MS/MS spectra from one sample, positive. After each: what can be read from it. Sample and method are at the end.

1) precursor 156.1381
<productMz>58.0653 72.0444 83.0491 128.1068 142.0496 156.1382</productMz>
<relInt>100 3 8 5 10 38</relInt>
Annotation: Likely Triacetonamine, CC1(C)CC(=O)CC(C)(C)N1 (C9H17NO, [M+H]+). (p = 0.80). Eluted at 9.7 min.
Assigned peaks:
156.1382 = C9H18NO+ (precursor)
128.1068 = C7H14NO+ loss of C2H4
83.0491 = C5H7O+ loss of C4H11N
58.0653 = C3H8N+ loss of C6H10O
Structure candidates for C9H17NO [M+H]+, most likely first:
Triacetonamine, CC1(C)CC(=O)CC(C)(C)N1 (0.80)
other (0.20)

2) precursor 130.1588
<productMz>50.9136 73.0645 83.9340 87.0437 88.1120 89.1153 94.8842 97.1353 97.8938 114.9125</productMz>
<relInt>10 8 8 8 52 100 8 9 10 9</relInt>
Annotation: Composition C8H20N+; not identified further. Some main peaks are unassigned, so the spectrum may be mixed. Eluted at 9.8 min.

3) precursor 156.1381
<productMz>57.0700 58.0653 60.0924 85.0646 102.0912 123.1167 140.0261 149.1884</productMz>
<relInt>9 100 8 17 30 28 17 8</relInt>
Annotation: Tentatively Triacetonamine, CC1(C)CC(=O)CC(C)(C)N1 (C9H17NO, [M+H]+). (p = 0.64). Eluted at 9.8 min.
Assigned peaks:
102.0912 = C5H12NO+ loss of C4H6
85.0646 = C5H9O+ loss of C4H9N
58.0653 = C3H8N+ loss of C6H10O
57.0700 = C4H9+ loss of C5H9NO
Structure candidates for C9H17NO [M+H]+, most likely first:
Triacetonamine, CC1(C)CC(=O)CC(C)(C)N1 (0.64)
other (0.36)

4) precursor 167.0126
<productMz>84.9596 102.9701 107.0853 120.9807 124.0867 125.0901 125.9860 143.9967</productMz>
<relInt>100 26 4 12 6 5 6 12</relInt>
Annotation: Likely inorganic or metal-containing ion. (p = 0.80). Eluted at 9.9 min.

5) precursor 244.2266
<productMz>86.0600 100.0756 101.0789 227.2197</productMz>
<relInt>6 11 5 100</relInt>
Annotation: C14H30NO2+; most likely C14H29NO2 as [M+H]+. No structure assigned. Some main peaks are unassigned, so the spectrum may be mixed. Eluted at 9.9 min.

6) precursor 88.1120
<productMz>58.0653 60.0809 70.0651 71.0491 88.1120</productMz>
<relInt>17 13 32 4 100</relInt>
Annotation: C5H14N+; most likely C5H13N as [M+H]+. No structure assigned. Eluted at 9.9 min.

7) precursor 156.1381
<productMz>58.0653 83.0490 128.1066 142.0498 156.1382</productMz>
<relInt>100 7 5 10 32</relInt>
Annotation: Likely Triacetonamine, CC1(C)CC(=O)CC(C)(C)N1 (C9H17NO, [M+H]+). (p = 0.80). Eluted at 9.9 min.
Assigned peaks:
156.1382 = C9H18NO+ (precursor)
128.1066 = C7H14NO+ loss of C2H4
83.0490 = C5H7O+ loss of C4H11N
58.0653 = C3H8N+ loss of C6H10O
Structure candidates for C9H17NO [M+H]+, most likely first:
Triacetonamine, CC1(C)CC(=O)CC(C)(C)N1 (0.80)
other (0.20)

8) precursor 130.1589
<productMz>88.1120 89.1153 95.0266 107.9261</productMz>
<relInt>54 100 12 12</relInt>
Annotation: Composition C8H20N+; not identified further. Some main peaks are unassigned, so the spectrum may be mixed. Eluted at 9.9 min.

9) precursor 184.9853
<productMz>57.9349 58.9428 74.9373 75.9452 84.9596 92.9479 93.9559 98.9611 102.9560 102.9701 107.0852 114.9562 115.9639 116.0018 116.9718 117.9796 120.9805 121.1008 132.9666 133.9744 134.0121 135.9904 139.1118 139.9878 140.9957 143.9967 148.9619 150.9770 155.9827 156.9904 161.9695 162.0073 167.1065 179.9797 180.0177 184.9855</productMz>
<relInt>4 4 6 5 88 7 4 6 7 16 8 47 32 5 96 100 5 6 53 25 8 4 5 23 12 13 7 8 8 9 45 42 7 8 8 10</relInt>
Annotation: Likely inorganic or metal-containing ion. (p = 0.80). Eluted at 10.0 min.

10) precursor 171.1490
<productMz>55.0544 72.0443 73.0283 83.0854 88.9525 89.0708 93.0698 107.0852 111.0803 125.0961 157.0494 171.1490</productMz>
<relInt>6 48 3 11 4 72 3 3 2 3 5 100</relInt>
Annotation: C9H19N2O+; most likely C9H18N2O as [M+H]+. No structure assigned. (p = 0.88). Eluted at 10.0 min.
Assigned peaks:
171.1490 = C9H19N2O+ (precursor)
93.0698 = C7H9+ loss of C2H10N2O
89.0708 = C3H9N2O+ loss of C6H10
83.0854 = C6H11+ loss of C3H8N2O
72.0443 = C3H6NO+ loss of C6H13N
55.0544 = C4H7+ loss of C5H12N2O
Structure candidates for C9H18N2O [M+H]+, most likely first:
3-Cyclohexyl-1,1-dimethylurea, CN(C)C(=O)NC1CCCCC1 (0.27)
other (0.73)

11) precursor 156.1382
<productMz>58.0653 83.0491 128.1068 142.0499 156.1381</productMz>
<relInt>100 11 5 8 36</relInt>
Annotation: Likely Triacetonamine, CC1(C)CC(=O)CC(C)(C)N1 (C9H17NO, [M+H]+). (p = 0.80). Eluted at 10.1 min.
Assigned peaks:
156.1381 = C9H18NO+ (precursor)
128.1068 = C7H14NO+ loss of C2H4
83.0491 = C5H7O+ loss of C4H11N
58.0653 = C3H8N+ loss of C6H10O
Structure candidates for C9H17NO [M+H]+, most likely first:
Triacetonamine, CC1(C)CC(=O)CC(C)(C)N1 (0.80)
other (0.20)

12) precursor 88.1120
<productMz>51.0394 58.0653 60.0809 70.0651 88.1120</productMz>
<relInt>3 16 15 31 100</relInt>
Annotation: C5H14N+; most likely C5H13N as [M+H]+. No structure assigned. Eluted at 10.1 min.

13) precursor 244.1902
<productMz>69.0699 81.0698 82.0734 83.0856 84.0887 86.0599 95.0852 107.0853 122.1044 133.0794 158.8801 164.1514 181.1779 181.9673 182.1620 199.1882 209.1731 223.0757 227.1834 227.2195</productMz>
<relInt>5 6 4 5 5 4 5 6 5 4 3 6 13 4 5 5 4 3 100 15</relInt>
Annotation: Best ion formula, uncertain: C13H26NO3+. Some main peaks are unassigned, so the spectrum may be mixed. Eluted at 10.1 min.

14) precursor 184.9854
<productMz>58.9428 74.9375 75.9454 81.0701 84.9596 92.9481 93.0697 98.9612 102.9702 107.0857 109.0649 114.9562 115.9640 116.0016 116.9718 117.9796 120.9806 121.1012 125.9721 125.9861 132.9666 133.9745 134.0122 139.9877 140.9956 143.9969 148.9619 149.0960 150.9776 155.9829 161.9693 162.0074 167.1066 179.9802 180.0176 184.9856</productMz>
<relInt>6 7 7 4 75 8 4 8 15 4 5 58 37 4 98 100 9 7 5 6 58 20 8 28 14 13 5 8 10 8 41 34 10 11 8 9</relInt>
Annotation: Likely inorganic or metal-containing ion. (p = 0.80). Eluted at 10.1 min.

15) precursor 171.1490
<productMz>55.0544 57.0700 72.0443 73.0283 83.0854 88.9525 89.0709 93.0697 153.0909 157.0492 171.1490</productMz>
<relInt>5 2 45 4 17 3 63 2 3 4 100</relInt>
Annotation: C9H19N2O+; most likely C9H18N2O as [M+H]+. No structure assigned. (p = 0.89). Eluted at 10.2 min.
Assigned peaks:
171.1490 = C9H19N2O+ (precursor)
89.0709 = C3H9N2O+ loss of C6H10
83.0854 = C6H11+ loss of C3H8N2O
72.0443 = C3H6NO+ loss of C6H13N
55.0544 = C4H7+ loss of C5H12N2O
Structure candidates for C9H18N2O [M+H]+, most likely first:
3-Cyclohexyl-1,1-dimethylurea, CN(C)C(=O)NC1CCCCC1 (0.28)
other (0.72)

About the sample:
Organism: Komagataella phaffii
MS platform: Q Exactive HF
Method: reverse phase, positive mode, DDA, Q Exactive HF
Project: Komagataella phaffii metabolites RP ACN
